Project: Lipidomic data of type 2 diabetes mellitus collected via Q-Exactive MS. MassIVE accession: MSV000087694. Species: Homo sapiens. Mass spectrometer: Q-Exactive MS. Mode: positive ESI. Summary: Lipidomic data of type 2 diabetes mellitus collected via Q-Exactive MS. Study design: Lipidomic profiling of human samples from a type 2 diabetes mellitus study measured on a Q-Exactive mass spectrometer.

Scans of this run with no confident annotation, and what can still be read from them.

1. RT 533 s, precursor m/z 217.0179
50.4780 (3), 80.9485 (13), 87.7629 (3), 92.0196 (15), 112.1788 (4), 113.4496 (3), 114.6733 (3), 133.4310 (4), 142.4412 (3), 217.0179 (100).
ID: Reads as inorganic or metal-containing ion. A better scan would help confirm this.

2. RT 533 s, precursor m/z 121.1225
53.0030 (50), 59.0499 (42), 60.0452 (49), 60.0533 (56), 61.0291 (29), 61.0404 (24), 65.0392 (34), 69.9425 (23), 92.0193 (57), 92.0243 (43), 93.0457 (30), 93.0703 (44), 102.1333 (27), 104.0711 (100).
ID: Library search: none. No confident formula.

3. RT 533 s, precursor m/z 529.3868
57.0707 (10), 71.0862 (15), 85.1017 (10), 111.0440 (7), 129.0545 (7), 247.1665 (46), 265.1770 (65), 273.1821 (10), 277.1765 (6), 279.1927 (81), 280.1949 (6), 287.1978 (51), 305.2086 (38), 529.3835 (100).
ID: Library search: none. No confident formula. Fragments with one fitting formula: 111.0440 C6H7O2+, 85.1017 C6H13+, 71.0862 C5H11+.
